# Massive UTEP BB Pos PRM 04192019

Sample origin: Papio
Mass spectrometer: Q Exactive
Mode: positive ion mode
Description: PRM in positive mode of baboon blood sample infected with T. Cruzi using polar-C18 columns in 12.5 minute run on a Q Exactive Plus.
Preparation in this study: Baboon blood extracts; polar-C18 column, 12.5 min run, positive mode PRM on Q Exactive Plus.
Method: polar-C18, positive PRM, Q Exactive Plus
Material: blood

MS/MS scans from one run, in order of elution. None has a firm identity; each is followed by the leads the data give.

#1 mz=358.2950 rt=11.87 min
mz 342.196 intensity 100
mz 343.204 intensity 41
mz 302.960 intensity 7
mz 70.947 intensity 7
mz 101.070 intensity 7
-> Ion formula probably C20H40NO4+. This scan alone may not settle the call.

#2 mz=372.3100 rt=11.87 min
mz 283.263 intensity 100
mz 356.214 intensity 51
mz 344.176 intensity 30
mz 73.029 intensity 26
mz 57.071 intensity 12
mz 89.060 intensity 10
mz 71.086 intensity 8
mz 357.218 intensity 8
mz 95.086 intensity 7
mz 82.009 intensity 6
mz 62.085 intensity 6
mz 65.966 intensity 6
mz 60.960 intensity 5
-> Ion formula probably C21H42NO4+. The call may need more than this one scan. Confidence 0.72.
Fragment ions: 283.263: C18H35O2+ (C3H7NO2 lost); 95.086: C7H11+; 73.029: C3H5O2+; 71.086: C5H11+; 57.071: C4H9+

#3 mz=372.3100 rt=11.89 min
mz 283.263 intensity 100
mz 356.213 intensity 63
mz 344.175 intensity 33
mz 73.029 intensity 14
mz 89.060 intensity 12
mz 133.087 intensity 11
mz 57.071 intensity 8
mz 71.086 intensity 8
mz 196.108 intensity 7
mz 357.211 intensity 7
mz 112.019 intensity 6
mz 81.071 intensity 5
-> Ion formula probably C21H42NO4+. The call may need more than this one scan. Confidence 0.70.
Fragment ions: 283.263: C18H35O2+ (C3H7NO2 lost); 81.071: C6H9+; 73.029: C3H5O2+; 71.086: C5H11+; 57.071: C4H9+

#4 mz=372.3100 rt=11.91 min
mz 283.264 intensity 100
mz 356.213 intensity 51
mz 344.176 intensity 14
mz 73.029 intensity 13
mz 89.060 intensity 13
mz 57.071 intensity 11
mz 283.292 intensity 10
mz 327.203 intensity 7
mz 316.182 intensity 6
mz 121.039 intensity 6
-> Ion formula probably C21H42NO4+. This scan alone may not settle the call. Confidence 0.69.
Fragment ions: 283.264: C18H35O2+ (C3H7NO2 lost); 73.029: C3H5O2+; 57.071: C4H9+

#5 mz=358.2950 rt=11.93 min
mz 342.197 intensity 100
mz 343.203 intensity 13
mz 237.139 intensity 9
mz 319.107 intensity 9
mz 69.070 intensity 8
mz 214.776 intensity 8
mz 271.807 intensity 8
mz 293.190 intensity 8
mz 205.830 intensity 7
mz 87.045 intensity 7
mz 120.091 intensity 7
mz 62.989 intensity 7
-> Ion formula probably C20H40NO4+. This scan alone may not settle the call.

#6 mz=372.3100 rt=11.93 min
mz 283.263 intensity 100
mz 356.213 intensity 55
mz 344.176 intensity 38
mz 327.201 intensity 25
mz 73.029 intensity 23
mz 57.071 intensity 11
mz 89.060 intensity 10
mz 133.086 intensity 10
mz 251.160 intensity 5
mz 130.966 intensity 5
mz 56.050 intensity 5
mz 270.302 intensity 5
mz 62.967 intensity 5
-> Ion formula probably C21H42NO4+. This scan alone may not settle the call. Confidence 0.68.
Fragment ions: 283.263: C18H35O2+ (C3H7NO2 lost); 73.029: C3H5O2+; 57.071: C4H9+; 56.050: C3H6N+

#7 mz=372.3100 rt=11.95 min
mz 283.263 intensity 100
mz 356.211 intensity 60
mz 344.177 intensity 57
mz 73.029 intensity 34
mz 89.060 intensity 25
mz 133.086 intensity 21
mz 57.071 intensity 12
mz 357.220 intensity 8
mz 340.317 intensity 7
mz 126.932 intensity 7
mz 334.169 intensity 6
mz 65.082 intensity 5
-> Ion formula probably C21H42NO4+. This scan alone may not settle the call. Confidence 0.77.
Fragment ions: 283.263: C18H35O2+ (C3H7NO2 lost); 73.029: C3H5O2+; 57.071: C4H9+

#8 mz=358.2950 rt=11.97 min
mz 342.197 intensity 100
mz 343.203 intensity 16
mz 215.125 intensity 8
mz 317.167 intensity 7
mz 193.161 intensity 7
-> Ion formula probably C20H40NO4+.
